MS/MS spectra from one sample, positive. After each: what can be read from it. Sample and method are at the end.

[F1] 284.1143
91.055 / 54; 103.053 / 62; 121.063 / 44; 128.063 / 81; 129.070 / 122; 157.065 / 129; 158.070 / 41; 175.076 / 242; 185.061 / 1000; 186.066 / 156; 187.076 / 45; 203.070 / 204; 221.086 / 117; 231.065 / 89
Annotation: Best ion formula, uncertain: C14H14N5O2+. Estimated probability 0.58. tR 2.0 min.
Chance of each structure for C14H13N5O2 [M+H]+: COc1cc2ccccc2cc1C(=O)Nc1nnn(C)n1, p=0.39; none of these, p=0.61

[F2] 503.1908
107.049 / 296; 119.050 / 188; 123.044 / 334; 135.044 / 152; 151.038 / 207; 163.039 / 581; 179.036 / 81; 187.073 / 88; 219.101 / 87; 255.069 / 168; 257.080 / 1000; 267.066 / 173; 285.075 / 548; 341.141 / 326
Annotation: Neutral losses: C6H10O5 to 341.141. Best ion formula, uncertain: C26H31O10+. Estimated probability 0.78. tR 2.4 min.

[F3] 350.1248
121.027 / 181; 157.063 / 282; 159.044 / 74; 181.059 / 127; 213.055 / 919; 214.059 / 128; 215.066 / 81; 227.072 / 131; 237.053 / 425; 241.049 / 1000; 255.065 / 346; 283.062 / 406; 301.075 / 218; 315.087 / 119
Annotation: Neutral losses: H2O + NH3 to 315.087. C17H20NO7+; most likely C17H16O7 as [M+NH4]+. No structure assigned. Estimated probability 0.77. tR 2.9 min.
Chance of each structure for C17H16O7 [M+NH4]+: COC(=O)CC1CC23OC2(C(=O)c2c(O)cccc2C3=O)C(C)O1, p=0.11; COC(=O)CC1OC(C)C2=C(O)c3c(O)cccc3C(=O)C23OC13, p=0.10; none of these, p=0.79

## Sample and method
Mass spectrometer: Maxis II HD Bruker q-TOF
Study design: A spectral library of natural product standards from the NIH NGC collection, analysed by untargeted LC-MS/MS in positive ionization mode. Each run is a pooled well of pure compounds from a 96-well plate, so there are no experimental groups to compare.
Material: methyl 2-(9,10a-dihydroxy-4a-methoxy-1-methyl-5,10-dioxo-3,4-dihydro-1H-benzo[g]isochromen-3-yl)acetate
Run type: standard
Study: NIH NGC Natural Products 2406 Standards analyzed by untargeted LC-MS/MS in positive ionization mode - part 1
